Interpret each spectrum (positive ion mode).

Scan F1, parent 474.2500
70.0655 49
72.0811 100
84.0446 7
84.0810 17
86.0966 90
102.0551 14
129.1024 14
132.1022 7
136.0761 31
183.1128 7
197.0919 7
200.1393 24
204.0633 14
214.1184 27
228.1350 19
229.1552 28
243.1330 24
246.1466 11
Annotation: Low-mass fragments fit 102.0551 C4H8NO2+, 86.0966 C5H12N+, 84.0810 C5H10N+, 84.0446 C4H6NO+, 72.0811 C4H10N+, 70.0655 C4H8N+. It comes off at 1.7 min.

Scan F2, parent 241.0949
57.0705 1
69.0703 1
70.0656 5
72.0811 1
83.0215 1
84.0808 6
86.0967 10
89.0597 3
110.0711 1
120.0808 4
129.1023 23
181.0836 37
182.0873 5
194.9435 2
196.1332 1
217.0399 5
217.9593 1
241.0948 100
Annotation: Low-mass fragments fit 120.0808 C8H10N+, 89.0597 C4H9O2+, 86.0967 C5H12N+, 84.0808 C5H10N+, 70.0656 C4H8N+. It comes off at 1.7 min.

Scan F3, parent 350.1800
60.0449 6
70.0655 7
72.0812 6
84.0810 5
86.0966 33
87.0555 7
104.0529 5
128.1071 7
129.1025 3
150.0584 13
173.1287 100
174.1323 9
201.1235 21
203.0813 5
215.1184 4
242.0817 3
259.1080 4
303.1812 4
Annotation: Low-mass fragments fit 87.0555 C3H7N2O+, 86.0966 C5H12N+, 84.0810 C5H10N+, 72.0812 C4H10N+, 70.0655 C4H8N+, 60.0449 C2H6NO+. It comes off at 1.7 min.

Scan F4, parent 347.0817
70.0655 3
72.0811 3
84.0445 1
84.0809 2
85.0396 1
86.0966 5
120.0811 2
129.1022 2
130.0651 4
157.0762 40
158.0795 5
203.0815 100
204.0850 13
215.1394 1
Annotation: Ranked ion formulas (unconfirmed): C15H15N4O4S+ (score 0.28, explains 97%). Low-mass fragments fit 157.0762 C10H9N2+, 86.0966 C5H12N+. It comes off at 1.7 min.

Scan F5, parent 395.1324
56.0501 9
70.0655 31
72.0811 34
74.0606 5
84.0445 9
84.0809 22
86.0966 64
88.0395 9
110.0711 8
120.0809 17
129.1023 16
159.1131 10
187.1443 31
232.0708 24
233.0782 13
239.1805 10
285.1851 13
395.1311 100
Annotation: Losses from the precursor: C6H10O5 to 233.0782. Low-mass fragments fit 120.0809 C8H10N+, 110.0711 C5H8N3+, 88.0395 C3H6NO2+, 86.0966 C5H12N+, 84.0809 C5H10N+, 84.0445 C4H6NO+, 74.0606 C3H8NO+, 72.0811 C4H10N+, 70.0655 C4H8N+, 56.0501 C3H6N+. It comes off at 1.8 min.

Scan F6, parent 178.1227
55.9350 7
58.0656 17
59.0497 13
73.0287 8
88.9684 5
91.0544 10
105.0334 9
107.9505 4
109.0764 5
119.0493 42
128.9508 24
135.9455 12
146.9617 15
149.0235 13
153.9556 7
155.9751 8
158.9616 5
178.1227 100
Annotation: [M]+ of C11H16NO; best candidate, uncertain: trimethyl(phenacyl)azanium, C[N+](C)(C)CC(=O)c1ccccc1. It comes off at 1.8 min.

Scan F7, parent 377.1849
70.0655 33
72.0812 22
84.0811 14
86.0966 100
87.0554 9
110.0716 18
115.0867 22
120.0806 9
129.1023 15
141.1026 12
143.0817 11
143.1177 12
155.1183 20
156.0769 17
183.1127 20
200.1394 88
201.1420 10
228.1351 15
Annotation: [M+H]+ of C15H28N4O5S; a weak lead is Ile-Asn-Met, CCC(C)C(N)C(=O)NC(CC(N)=O)C(=O)NC(CCSC)C(=O)O or something close to it. Class: Polypeptides. It comes off at 1.8 min.
Assigned peaks: 228.1351 C10H18N3O3+; 200.1394 C9H18N3O2+; 183.1127 C9H15N2O2+; 156.0769 C6H10N3O2+; 155.1183 C8H15N2O+; 143.1177 C7H15N2O+; 143.0817 C6H11N2O2+; 141.1026 C7H13N2O+; 129.1023 C6H13N2O+; 120.0806 C8H10N+; 115.0867 C5H11N2O+; 110.0716 C5H8N3+; 87.0554 C3H7N2O+; 86.0966 C5H12N+; 84.0811 C5H10N+; 72.0812 C4H10N+; 70.0655 C4H8N+

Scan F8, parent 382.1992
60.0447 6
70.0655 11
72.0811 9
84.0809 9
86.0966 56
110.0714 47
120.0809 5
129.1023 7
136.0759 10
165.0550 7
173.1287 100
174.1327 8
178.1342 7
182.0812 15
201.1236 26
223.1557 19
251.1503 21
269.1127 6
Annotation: C18H28N3O6+; most likely C18H27N3O6 as [M+H]+. No structure assigned. Class: Polypeptides. It comes off at 1.8 min.
Assigned peaks: 269.1127 C12H17N2O5+; 251.1503 C11H23O6+; 223.1557 C10H23O5+; 201.1236 C9H17N2O3+; 182.0812 C9H12NO3+; 178.1342 C10H16N3+; 173.1287 C8H17N2O2+; 165.0550 C9H9O3+; 136.0759 C8H10NO+; 129.1023 C6H13N2O+; 120.0809 C8H10N+; 110.0714 C5H8N3+; 86.0966 C5H12N+; 84.0809 C5H10N+; 72.0811 C4H10N+; 70.0655 C4H8N+; 60.0447 C2H6NO+
Possible structures for C18H27N3O6 [M+H]+ (probability): Ser-Leu-Tyr, CC(C)CC(NC(=O)C(N)CO)C(=O)NC(Cc1ccc(O)cc1)C(=O)O: 0.30; Ser-Ile-Tyr, CCC(C)C(NC(=O)C(N)CO)C(=O)NC(Cc1ccc(O)cc1)C(=O)O: 0.12; not listed: 0.58

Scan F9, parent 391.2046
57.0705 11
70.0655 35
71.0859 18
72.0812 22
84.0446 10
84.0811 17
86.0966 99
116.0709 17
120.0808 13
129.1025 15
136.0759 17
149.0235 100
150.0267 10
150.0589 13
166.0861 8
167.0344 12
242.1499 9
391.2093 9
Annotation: Low-mass fragments fit 120.0808 C8H10N+, 116.0709 C5H10NO2+, 86.0966 C5H12N+, 84.0811 C5H10N+, 84.0446 C4H6NO+, 72.0812 C4H10N+, 71.0859 C5H11+, 70.0655 C4H8N+, 57.0705 C4H9+. It comes off at 1.8 min.

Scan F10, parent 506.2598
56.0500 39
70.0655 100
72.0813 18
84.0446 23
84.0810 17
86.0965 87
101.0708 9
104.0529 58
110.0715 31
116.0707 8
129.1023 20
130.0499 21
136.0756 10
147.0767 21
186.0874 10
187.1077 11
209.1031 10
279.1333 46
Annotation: C24H36N5O7+; most likely C24H35N5O7 as [M+H]+. No structure assigned. A better scan would help confirm this. It comes off at 1.8 min.
Assigned peaks: 279.1333 C14H19N2O4+; 187.1077 C8H15N2O3+; 186.0874 C7H12N3O3+; 147.0767 C5H11N2O3+; 136.0756 C8H10NO+; 130.0499 C5H8NO3+; 129.1023 C6H13N2O+; 116.0707 C5H10NO2+; 110.0715 C5H8N3+; 101.0708 C4H9N2O+; 86.0965 C5H12N+; 84.0810 C5H10N+; 84.0446 C4H6NO+; 72.0813 C4H10N+; 70.0655 C4H8N+; 56.0500 C3H6N+

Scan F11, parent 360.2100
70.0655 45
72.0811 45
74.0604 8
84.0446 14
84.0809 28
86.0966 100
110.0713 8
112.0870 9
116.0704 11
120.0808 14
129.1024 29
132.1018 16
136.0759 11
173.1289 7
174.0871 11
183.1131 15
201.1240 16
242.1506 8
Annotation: C16H30N3O6+; most likely C16H29N3O6 as [M+H]+. No structure assigned. A better scan would help confirm this. It comes off at 1.8 min.
Assigned peaks: 242.1506 C11H20N3O3+; 201.1240 C9H17N2O3+; 183.1131 C9H15N2O2+; 174.0871 C6H12N3O3+; 173.1289 C8H17N2O2+; 136.0759 C8H10NO+; 132.1018 C6H14NO2+; 129.1024 C6H13N2O+; 120.0808 C8H10N+; 116.0704 C5H10NO2+; 112.0870 C5H10N3+; 110.0713 C5H8N3+; 86.0966 C5H12N+; 84.0809 C5H10N+; 84.0446 C4H6NO+; 74.0604 C3H8NO+; 72.0811 C4H10N+; 70.0655 C4H8N+
Possible structures for C16H29N3O6 [M+H]+ (probability): Glu-Val-Leu, CC(C)CC(NC(=O)C(NC(=O)C(N)CCC(=O)O)C(C)C)C(=O)O: 0.26; Glu-Val-Ile, CCC(C)C(NC(=O)C(NC(=O)C(N)CCC(=O)O)C(C)C)C(=O)O: 0.04; not listed: 0.70

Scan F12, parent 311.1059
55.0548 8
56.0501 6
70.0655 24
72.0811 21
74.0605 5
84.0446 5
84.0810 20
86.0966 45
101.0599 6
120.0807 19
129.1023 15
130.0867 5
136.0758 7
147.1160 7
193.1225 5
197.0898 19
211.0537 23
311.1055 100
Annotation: Ranked ion formulas (unconfirmed): C14H19N2O4S+ (score 0.30, explains 87%). Low-mass fragments fit 130.0867 C6H12NO2+, 120.0807 C8H10N+, 86.0966 C5H12N+, 84.0810 C5H10N+, 84.0446 C4H6NO+, 74.0605 C3H8NO+, 72.0811 C4H10N+, 70.0655 C4H8N+, 56.0501 C3H6N+, 55.0548 C4H7+. It comes off at 1.8 min.

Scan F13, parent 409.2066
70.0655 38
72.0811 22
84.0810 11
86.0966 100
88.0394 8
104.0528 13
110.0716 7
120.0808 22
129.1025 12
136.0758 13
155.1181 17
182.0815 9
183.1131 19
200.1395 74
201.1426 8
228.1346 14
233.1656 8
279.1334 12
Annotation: [M+H]+ of C19H28N4O6; a weak lead is Asn-Ile-Tyr, CCC(C)C(NC(=O)C(N)CC(N)=O)C(=O)NC(Cc1ccc(O)cc1)C(=O)O or something close to it. Class: Polypeptides. It comes off at 1.9 min.
Assigned peaks: 279.1334 C14H19N2O4+; 233.1656 C14H21N2O+; 228.1346 C10H18N3O3+; 200.1395 C9H18N3O2+; 183.1131 C9H15N2O2+; 182.0815 C9H12NO3+; 155.1181 C8H15N2O+; 136.0758 C8H10NO+; 129.1025 C6H13N2O+; 120.0808 C8H10N+; 110.0716 C5H8N3+; 88.0394 C3H6NO2+; 86.0966 C5H12N+; 84.0810 C5H10N+; 72.0811 C4H10N+; 70.0655 C4H8N+
Possible structures for C19H28N4O6 [M+H]+ (probability): Asn-Ile-Tyr, CCC(C)C(NC(=O)C(N)CC(N)=O)C(=O)NC(Cc1ccc(O)cc1)C(=O)O: 0.18; Asn-Leu-Tyr, CC(C)CC(NC(=O)C(N)CC(N)=O)C(=O)NC(Cc1ccc(O)cc1)C(=O)O: 0.04; Ile-Asn-Tyr, CCC(C)C(N)C(=O)NC(CC(N)=O)C(=O)NC(Cc1ccc(O)cc1)C(=O)O: 0.04; not listed: 0.74

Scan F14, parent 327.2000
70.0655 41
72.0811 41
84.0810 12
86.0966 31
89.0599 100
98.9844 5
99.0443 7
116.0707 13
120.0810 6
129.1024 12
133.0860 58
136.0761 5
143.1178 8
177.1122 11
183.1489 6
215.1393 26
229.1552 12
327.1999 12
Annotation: Low-mass fragments fit 120.0810 C8H10N+, 116.0707 C5H10NO2+, 89.0599 C4H9O2+, 86.0966 C5H12N+, 84.0810 C5H10N+, 72.0811 C4H10N+, 70.0655 C4H8N+. It comes off at 1.9 min.

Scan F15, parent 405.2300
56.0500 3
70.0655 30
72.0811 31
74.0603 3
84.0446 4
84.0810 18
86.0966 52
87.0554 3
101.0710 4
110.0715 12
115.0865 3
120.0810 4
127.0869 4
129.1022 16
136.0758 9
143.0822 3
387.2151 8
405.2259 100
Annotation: Low-mass fragments fit 120.0810 C8H10N+, 115.0865 C5H11N2O+, 101.0710 C4H9N2O+, 87.0554 C3H7N2O+, 86.0966 C5H12N+, 84.0810 C5H10N+, 84.0446 C4H6NO+, 74.0603 C3H8NO+, 72.0811 C4H10N+, 70.0655 C4H8N+, 56.0500 C3H6N+. It comes off at 1.9 min.

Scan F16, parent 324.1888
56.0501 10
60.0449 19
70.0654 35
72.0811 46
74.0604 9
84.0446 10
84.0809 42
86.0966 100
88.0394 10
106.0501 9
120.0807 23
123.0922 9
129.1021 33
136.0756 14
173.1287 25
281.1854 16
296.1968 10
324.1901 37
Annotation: C14H27N3NaO4+; most likely C14H27N3O4 as [M+Na]+. No structure assigned. It comes off at 1.9 min.
Assigned peaks: 324.1901 C14H27N3NaO4+ (precursor); 281.1854 C13H26N2NaO3+ (loss of HNCO); 173.1287 C8H17N2O2+; 136.0756 C8H10NO+; 129.1021 C6H13N2O+; 123.0922 C7H11N2+; 120.0807 C8H10N+; 106.0501 C3H8NO3+; 88.0394 C3H6NO2+; 86.0966 C5H12N+; 84.0809 C5H10N+; 84.0446 C4H6NO+; 74.0604 C3H8NO+; 72.0811 C4H10N+; 70.0654 C4H8N+; 60.0449 C2H6NO+; 56.0501 C3H6N+

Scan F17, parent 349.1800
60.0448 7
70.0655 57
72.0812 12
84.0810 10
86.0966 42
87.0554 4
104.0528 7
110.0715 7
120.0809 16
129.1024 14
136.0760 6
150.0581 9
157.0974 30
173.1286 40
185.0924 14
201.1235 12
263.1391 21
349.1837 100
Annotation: Ranked ion formulas (unconfirmed): C15H29N2O5S+ (score 0.12, explains 96%). Low-mass fragments fit 120.0809 C8H10N+, 87.0554 C3H7N2O+, 86.0966 C5H12N+, 84.0810 C5H10N+, 72.0812 C4H10N+, 70.0655 C4H8N+, 60.0448 C2H6NO+. It comes off at 1.9 min.

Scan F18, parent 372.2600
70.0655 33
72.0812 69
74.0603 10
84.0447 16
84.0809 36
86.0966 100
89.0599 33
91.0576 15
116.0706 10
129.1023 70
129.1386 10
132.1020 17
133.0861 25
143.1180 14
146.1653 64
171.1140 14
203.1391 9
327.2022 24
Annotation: Composition C16H38NO8+; not identified further. A better scan would help confirm this. It comes off at 1.9 min.
Assigned peaks: 327.2022 C14H31O8+ (loss of C2H7N); 133.0861 C6H13O3+; 89.0599 C4H9O2+

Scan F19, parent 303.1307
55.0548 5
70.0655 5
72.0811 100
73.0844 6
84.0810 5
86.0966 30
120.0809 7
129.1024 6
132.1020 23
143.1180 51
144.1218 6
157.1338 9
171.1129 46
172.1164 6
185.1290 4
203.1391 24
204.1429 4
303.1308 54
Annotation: Low-mass fragments fit 120.0809 C8H10N+, 86.0966 C5H12N+, 84.0810 C5H10N+, 72.0811 C4H10N+, 70.0655 C4H8N+, 55.0548 C4H7+. It comes off at 1.9 min.

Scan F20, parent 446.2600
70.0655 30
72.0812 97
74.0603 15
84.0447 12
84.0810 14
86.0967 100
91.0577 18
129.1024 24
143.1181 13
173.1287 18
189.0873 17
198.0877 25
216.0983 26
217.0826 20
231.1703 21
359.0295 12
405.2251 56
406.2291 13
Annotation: Ion formula probably C19H36N5O7+. It comes off at 1.9 min.
Assigned peaks: 231.1703 C11H23N2O3+; 217.0826 C8H13N2O5+; 216.0983 C8H14N3O4+; 198.0877 C8H12N3O3+; 189.0873 C7H13N2O4+; 173.1287 C8H17N2O2+; 143.1181 C7H15N2O+; 129.1024 C6H13N2O+; 86.0967 C5H12N+; 84.0810 C5H10N+; 84.0447 C4H6NO+; 74.0603 C3H8NO+; 72.0812 C4H10N+; 70.0655 C4H8N+

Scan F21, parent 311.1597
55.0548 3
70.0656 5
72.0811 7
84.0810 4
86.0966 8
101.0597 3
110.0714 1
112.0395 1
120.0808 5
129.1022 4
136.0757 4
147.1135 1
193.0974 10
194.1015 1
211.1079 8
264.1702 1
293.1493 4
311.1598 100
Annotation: Ion formula probably C15H23N2O5+. A better scan would help confirm this. It comes off at 1.9 min.
Assigned peaks: 311.1598 C15H23N2O5+ (precursor); 293.1493 C15H21N2O4+ (loss of H2O); 211.1079 C10H15N2O3+; 193.0974 C10H13N2O2+; 147.1135 C6H15N2O2+; 136.0757 C8H10NO+; 129.1022 C6H13N2O+; 120.0808 C8H10N+; 112.0395 C5H6NO2+; 101.0597 C5H9O2+; 86.0966 C5H12N+; 84.0810 C5H10N+; 72.0811 C4H10N+; 70.0656 C4H8N+; 55.0548 C4H7+

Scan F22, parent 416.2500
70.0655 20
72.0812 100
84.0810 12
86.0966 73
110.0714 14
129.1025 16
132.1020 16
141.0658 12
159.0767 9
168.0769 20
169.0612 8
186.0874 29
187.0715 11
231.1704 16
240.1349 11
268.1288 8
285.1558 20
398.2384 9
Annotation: C18H34N5O6+; most likely C18H33N5O6 as [M+H]+. No structure assigned. It comes off at 1.9 min.
Assigned peaks: 398.2384 C18H32N5O5+ (loss of H2O); 285.1558 C12H21N4O4+; 268.1288 C12H18N3O4+; 240.1349 C11H18N3O3+; 231.1704 C11H23N2O3+; 187.0715 C7H11N2O4+; 186.0874 C7H12N3O3+; 169.0612 C7H9N2O3+; 168.0769 C7H10N3O2+; 159.0767 C6H11N2O3+; 141.0658 C6H9N2O2+; 132.1020 C6H14NO2+; 129.1025 C6H13N2O+; 110.0714 C5H8N3+; 86.0966 C5H12N+; 84.0810 C5H10N+; 72.0812 C4H10N+; 70.0655 C4H8N+

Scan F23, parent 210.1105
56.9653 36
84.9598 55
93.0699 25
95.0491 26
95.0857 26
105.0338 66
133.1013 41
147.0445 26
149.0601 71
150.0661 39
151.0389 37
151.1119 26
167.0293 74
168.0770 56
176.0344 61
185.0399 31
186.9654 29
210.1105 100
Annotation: Composition C9H17NNaO3+; not identified further. Another ion of the same compound would help confirm this. Much of the strong signal is not assigned to this ion. It comes off at 1.9 min.

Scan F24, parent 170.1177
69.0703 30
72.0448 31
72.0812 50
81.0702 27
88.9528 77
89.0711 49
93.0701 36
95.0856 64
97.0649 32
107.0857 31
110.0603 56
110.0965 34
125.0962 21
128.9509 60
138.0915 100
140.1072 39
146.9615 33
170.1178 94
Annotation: C9H16NO2+; most likely C9H15NO2 as [M+H]+. No structure assigned. It comes off at 1.9 min.
Assigned peaks: 170.1178 C9H16NO2+ (precursor); 140.1072 C8H14NO+ (loss of CH2O); 138.0915 C8H12NO+ (loss of CH4O); 125.0962 C8H13O+ (loss of CH3NO); 110.0965 C7H12N+ (loss of C2H4O2); 110.0603 C6H8NO+ (loss of C3H8O); 107.0857 C8H11+ (loss of CH5NO2); 97.0649 C6H9O+ (loss of C3H7NO); 95.0856 C7H11+ (loss of C2H5NO2); 93.0701 C7H9+ (loss of C2H7NO2); 81.0702 C6H9+ (loss of C3H7NO2); 72.0812 C4H10N+ (loss of C5H6O2); 72.0448 C3H6NO+ (loss of C6H10O); 69.0703 C5H9+

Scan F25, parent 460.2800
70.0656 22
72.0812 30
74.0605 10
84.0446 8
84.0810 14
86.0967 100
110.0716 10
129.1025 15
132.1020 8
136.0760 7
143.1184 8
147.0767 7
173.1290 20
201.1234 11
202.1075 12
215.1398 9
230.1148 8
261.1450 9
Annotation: C20H38N5O7+; most likely C20H37N5O7 as [M+H]+. No structure assigned. A better scan would help confirm this. It comes off at 1.9 min.
Assigned peaks: 261.1450 C11H21N2O5+; 230.1148 C9H16N3O4+; 215.1398 C10H19N2O3+; 202.1075 C9H16NO4+; 201.1234 C9H17N2O3+; 173.1290 C8H17N2O2+; 147.0767 C5H11N2O3+; 143.1184 C7H15N2O+; 136.0760 C8H10NO+; 132.1020 C6H14NO2+; 129.1025 C6H13N2O+; 110.0716 C5H8N3+; 86.0967 C5H12N+; 84.0810 C5H10N+; 84.0446 C4H6NO+; 74.0605 C3H8NO+; 72.0812 C4H10N+; 70.0656 C4H8N+

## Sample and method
Source: Rattus norvegicus
Mass spectrometer: Q Exactive
Preparation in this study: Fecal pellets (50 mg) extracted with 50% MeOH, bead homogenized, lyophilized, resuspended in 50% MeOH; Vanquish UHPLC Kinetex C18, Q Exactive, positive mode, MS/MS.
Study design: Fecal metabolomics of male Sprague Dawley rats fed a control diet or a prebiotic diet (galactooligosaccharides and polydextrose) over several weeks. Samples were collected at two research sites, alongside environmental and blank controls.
Material: feces
Dataset: ONR RatStudy
MassIVE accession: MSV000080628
